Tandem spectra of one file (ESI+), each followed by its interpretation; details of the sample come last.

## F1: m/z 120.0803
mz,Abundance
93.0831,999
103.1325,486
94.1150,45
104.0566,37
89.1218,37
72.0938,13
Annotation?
Tentative composition C8H10N+. This scan alone may not settle the call. Much of the strong signal is not assigned to this ion. RT = 480 s

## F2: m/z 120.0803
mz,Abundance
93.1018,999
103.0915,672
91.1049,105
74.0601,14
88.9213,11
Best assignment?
Tentative composition C8H10N+. This scan alone may not settle the call. Much of the strong signal is not assigned to this ion. RT = 484 s

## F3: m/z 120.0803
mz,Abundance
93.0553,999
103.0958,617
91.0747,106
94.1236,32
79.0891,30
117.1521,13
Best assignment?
Tentative composition C8H10N+. This scan alone may not settle the call. Much of the strong signal is not assigned to this ion. RT = 489 s

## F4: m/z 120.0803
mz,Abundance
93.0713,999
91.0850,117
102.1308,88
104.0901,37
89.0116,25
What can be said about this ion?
Tentative composition C8H10N+. This scan alone may not settle the call. RT = 489 s.
Peak assignments: 93.0713: C7H9+ (loss of HCN)

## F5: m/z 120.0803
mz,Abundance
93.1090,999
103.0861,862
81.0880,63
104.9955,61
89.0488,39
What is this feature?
Tentative composition C8H10N+. This scan alone may not settle the call. Much of the strong signal is not assigned to this ion. RT = 492 s

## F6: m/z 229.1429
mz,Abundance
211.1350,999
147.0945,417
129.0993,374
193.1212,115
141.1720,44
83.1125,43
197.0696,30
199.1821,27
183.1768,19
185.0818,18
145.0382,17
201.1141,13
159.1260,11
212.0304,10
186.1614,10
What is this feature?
Tentative composition C12H21O4+. This scan alone may not settle the call. RT = 495 s

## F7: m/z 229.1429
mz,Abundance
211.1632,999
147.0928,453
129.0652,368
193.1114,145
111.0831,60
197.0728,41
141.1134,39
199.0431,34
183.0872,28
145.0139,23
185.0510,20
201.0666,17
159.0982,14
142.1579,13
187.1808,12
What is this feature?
Tentative composition C12H21O4+. This scan alone may not settle the call. Much of the strong signal is not assigned to this ion. RT = 496 s

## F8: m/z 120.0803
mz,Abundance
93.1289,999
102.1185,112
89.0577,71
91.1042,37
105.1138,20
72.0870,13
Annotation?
Tentative composition C8H10N+. This scan alone may not settle the call. Much of the strong signal is not assigned to this ion. RT = 498 s

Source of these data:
Organism or sample type: Homo sapiens
Instrument: LTQ Orbitrap Velos (Thermo Scientific)
Material: maternal plasma
Dataset: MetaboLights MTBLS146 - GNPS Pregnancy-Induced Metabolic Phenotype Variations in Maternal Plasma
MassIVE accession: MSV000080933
